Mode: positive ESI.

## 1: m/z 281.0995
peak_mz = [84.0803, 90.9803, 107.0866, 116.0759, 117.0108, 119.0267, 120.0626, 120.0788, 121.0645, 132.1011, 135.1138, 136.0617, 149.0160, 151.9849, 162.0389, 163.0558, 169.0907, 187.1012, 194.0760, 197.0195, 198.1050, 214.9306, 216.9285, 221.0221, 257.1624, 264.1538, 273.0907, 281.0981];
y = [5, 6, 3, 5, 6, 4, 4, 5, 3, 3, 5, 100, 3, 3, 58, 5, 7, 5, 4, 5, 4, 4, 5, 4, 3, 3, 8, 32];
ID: Best ion formula, uncertain: C10H13N6O4+. This scan alone may not settle the call. Confidence 0.75. RT 2.3 min.
Chance of each structure for C10H12N6O4 [M+H]+: 3-hydroxy-2-(7H-purin-6-ylcarbamoylamino)butanoic acid, CC(O)C(NC(=O)Nc1ncnc2nc[nH]c12)C(=O)O, p=19% | 5-(6-aminopurin-9-yl)-3,4-dihydroxyoxolane-2-carboxamide, NC(=O)C1OC(n2cnc3c(N)ncnc32)C(O)C1O, p=5% | something else, p=76%
Fragment ions: 84.0803: C5H10N+ | 136.0617: C5H6N5+ | 281.0981: precursor

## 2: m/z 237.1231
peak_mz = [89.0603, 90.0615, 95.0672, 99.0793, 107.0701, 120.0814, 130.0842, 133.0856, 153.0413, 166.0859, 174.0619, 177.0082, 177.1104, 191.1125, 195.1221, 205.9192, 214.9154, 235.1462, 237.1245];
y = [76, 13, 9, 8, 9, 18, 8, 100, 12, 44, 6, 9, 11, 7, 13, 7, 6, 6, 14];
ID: Ion C12H17N2O3+, likely [M+H]+ of C12H16N2O3; structure open. Confidence 0.86. RT 2.4 min.
Chance of each structure for C12H16N2O3 [M+H]+: Ala-phe, CC(N)C(=O)NC(Cc1ccccc1)C(=O)O, p=13% | beta-Ala-Phe, NCCC(=O)NC(Cc1ccccc1)C(=O)O, p=9% | something else, p=78%
Fragment ions: 99.0793: C6H11O+ | 107.0701: C4H11O3+ | 153.0413: C7H7NO3+• | 166.0859: C9H12NO2+ | 237.1245: precursor

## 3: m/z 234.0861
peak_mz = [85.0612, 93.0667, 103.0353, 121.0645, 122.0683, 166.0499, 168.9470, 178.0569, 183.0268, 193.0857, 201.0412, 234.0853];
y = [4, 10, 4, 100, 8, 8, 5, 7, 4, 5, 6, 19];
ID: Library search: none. Formula candidates: C11H12N3O3+ (score 0.12, explains 53%). RT 2.5 min.

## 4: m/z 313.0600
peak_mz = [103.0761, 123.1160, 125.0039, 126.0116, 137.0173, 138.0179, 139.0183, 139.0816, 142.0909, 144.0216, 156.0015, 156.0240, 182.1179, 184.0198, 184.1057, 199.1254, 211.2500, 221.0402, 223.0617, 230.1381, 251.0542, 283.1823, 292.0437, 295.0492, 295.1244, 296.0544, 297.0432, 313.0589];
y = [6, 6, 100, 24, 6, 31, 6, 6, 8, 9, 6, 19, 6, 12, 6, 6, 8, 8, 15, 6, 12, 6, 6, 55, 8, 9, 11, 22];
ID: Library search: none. No confident formula. Precursor loses H2O to 295.0492. RT 2.6 min.

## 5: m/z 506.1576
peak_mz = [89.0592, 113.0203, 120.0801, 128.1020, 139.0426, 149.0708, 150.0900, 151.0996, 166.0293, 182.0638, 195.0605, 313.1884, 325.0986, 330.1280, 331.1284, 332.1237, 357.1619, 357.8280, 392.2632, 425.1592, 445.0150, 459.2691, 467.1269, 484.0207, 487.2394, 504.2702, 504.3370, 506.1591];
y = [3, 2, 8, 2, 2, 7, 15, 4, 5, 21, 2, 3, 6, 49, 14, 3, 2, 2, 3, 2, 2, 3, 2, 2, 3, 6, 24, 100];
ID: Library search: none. No confident formula. Low-mass fragments fit 120.0801 C8H10N+, 89.0592 C4H9O2+. Commonly read as 120.0801 (phenylalanine immonium), though other structures fit. RT 2.9 min.

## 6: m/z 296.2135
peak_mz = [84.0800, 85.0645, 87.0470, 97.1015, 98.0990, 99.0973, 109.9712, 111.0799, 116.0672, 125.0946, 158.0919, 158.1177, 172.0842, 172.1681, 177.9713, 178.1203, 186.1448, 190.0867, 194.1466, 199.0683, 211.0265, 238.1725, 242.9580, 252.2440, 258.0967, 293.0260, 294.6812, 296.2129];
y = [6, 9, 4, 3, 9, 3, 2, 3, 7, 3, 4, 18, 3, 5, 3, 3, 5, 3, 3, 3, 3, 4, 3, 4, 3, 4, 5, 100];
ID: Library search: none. No confident formula. Low-mass fragments fit 97.1015 C7H13+, 84.0800 C5H10N+. Commonly read as 84.0800 (lysine or pipecolate immonium), though other structures fit. RT 3.0 min.

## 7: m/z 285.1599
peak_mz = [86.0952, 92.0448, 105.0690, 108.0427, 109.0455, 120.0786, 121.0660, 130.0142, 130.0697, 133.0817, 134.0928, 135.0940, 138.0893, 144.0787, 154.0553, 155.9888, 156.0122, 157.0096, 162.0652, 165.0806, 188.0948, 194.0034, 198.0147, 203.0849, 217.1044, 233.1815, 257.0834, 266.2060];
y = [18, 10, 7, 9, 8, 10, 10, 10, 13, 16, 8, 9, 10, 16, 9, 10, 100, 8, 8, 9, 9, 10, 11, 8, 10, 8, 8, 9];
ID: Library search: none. No confident formula. Low-mass fragments fit 105.0690 C8H9+, 86.0952 C5H12N+. Commonly read as 86.0952 (leucine or isoleucine immonium), though other structures fit. RT 3.1 min.

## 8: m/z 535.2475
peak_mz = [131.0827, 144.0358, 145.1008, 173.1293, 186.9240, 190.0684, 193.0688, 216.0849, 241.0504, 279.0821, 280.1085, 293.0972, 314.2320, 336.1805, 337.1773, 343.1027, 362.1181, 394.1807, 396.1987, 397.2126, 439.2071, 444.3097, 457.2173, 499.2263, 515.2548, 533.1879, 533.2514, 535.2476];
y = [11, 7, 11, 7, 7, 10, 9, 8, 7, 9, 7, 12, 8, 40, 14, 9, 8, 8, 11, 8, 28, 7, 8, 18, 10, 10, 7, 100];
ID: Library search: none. No confident formula. Precursor loses 2 H2O to 499.2263. Low-mass fragments fit 145.1008 C11H13+. RT 3.1 min.

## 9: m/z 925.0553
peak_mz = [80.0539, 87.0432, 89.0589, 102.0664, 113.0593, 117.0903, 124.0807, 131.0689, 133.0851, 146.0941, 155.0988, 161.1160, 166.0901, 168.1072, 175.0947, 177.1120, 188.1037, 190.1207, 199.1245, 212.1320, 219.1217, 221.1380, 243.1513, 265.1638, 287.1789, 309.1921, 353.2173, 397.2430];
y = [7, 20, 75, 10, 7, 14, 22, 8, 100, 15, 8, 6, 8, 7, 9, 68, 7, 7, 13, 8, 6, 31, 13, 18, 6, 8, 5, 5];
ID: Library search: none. No confident formula. Low-mass fragments fit 89.0589 C4H9O2+, 87.0432 C4H7O2+. Commonly read as 89.0589 (polyethylene glycol unit), though other structures fit. RT 4.5 min.

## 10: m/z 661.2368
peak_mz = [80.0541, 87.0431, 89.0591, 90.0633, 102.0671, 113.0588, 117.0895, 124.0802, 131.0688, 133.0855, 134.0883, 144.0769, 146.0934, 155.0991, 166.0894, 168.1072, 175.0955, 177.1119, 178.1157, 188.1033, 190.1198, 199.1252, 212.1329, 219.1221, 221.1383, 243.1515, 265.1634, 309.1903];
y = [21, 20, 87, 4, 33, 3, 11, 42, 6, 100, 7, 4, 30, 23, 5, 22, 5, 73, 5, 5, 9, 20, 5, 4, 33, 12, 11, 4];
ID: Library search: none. No confident formula. Low-mass fragments fit 89.0591 C4H9O2+, 87.0431 C4H7O2+. Commonly read as 89.0591 (polyethylene glycol unit), though other structures fit. RT 4.6 min.

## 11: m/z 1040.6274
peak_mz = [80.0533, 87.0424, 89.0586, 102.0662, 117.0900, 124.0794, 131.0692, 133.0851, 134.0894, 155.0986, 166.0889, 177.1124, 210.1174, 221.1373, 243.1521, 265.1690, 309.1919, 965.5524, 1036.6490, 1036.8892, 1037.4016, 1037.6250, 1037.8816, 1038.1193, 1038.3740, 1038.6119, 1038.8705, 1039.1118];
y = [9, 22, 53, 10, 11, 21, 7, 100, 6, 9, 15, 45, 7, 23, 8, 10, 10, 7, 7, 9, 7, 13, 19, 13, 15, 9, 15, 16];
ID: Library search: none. No confident formula. Low-mass fragments fit 89.0586 C4H9O2+. Commonly read as 89.0586 (polyethylene glycol unit), though other structures fit. RT 4.6 min.

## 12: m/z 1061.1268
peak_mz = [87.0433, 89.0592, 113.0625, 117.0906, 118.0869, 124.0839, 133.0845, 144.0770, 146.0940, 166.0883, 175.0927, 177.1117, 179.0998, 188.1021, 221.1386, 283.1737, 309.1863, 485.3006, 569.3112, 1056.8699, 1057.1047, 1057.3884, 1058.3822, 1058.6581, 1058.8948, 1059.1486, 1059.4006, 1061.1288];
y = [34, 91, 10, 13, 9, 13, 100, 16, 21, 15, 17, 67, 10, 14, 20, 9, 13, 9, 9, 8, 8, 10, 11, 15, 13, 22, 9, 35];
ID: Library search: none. No confident formula. Low-mass fragments fit 89.0592 C4H9O2+, 87.0433 C4H7O2+. Commonly read as 89.0592 (polyethylene glycol unit), though other structures fit. RT 4.6 min.

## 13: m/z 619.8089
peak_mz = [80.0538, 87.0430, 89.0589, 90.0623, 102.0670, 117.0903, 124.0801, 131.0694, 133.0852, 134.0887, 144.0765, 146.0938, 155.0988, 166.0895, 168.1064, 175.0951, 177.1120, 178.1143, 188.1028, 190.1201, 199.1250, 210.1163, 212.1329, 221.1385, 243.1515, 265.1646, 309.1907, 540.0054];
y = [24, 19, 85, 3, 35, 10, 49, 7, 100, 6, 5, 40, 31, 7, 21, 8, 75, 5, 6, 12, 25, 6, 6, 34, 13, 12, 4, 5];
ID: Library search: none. No confident formula. Low-mass fragments fit 89.0589 C4H9O2+, 87.0430 C4H7O2+. Commonly read as 89.0589 (polyethylene glycol unit), though other structures fit. RT 4.6 min.

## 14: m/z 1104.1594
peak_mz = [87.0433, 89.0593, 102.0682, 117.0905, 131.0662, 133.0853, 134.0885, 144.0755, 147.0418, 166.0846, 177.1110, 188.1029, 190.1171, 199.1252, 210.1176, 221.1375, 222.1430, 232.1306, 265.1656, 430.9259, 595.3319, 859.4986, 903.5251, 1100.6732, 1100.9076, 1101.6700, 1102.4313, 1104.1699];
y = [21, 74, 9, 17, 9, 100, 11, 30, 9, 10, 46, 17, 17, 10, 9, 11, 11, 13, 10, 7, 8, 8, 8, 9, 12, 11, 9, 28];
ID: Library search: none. No confident formula. Low-mass fragments fit 144.0755 C5H10N3O2+, 89.0593 C4H9O2+, 87.0433 C4H7O2+. Commonly read as 89.0593 (polyethylene glycol unit), though other structures fit. RT 4.6 min.

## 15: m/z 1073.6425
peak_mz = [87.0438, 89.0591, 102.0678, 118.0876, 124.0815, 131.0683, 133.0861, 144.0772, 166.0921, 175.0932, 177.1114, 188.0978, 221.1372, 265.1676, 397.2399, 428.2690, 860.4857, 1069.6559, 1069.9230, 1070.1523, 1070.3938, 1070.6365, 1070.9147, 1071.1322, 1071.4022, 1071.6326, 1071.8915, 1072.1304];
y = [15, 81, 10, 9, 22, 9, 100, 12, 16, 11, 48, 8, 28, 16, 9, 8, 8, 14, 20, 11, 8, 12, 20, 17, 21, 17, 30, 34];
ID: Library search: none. No confident formula. Low-mass fragments fit 89.0591 C4H9O2+, 87.0438 C4H7O2+. Commonly read as 89.0591 (polyethylene glycol unit), though other structures fit. RT 4.6 min.

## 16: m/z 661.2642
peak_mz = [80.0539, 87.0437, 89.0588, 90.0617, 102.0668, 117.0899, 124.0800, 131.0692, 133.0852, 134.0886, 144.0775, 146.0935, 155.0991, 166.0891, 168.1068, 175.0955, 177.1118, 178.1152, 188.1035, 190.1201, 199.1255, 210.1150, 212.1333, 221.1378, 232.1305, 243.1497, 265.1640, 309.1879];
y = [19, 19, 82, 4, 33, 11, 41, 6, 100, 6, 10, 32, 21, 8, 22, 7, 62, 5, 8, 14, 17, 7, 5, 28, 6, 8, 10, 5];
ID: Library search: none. No confident formula. Low-mass fragments fit 89.0588 C4H9O2+, 87.0437 C4H7O2+. Commonly read as 89.0588 (polyethylene glycol unit), though other structures fit. RT 4.7 min.

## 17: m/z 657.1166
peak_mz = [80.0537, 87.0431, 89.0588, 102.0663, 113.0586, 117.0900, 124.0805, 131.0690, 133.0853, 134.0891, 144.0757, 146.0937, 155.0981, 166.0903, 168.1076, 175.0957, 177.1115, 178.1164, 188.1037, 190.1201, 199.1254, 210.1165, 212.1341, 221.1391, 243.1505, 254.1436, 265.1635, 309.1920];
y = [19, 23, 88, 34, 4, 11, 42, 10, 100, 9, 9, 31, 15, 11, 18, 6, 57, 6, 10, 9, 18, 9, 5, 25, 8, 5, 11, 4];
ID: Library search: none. No confident formula. Low-mass fragments fit 144.0757 C5H10N3O2+, 89.0588 C4H9O2+, 87.0431 C4H7O2+. Commonly read as 89.0588 (polyethylene glycol unit), though other structures fit. RT 4.7 min.

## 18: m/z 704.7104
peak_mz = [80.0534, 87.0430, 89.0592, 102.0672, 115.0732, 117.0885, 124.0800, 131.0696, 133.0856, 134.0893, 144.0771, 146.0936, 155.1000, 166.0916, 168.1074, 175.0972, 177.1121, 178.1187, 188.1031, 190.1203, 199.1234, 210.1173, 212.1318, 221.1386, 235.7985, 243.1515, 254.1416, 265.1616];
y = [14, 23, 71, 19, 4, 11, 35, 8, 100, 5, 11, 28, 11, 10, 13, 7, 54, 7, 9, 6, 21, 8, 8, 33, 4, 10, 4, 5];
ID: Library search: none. No confident formula. Low-mass fragments fit 89.0592 C4H9O2+, 87.0430 C4H7O2+. Commonly read as 89.0592 (polyethylene glycol unit), though other structures fit. RT 4.7 min.

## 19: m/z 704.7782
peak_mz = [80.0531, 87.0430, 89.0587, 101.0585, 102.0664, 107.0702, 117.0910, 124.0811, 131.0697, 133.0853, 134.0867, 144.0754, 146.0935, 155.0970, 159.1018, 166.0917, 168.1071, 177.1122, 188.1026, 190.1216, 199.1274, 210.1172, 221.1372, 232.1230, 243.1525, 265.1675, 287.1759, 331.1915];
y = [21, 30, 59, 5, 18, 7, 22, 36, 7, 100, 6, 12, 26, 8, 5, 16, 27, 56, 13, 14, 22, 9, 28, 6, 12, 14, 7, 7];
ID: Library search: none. No confident formula. Low-mass fragments fit 159.1018 C8H15O3+, 144.0754 C5H10N3O2+, 117.0910 C6H13O2+, 107.0702 C4H11O3+, 89.0587 C4H9O2+, 87.0430 C4H7O2+. Commonly read as 89.0587 (polyethylene glycol unit), though other structures fit. RT 4.7 min.

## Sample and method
Source: Homo sapiens
Acquired on: maXis
Study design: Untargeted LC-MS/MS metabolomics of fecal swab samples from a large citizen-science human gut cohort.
Material: feces
Clinical group: unhealthy (not otherwise specified)
Extract: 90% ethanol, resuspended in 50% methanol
Title: AmericanGut3K dataset
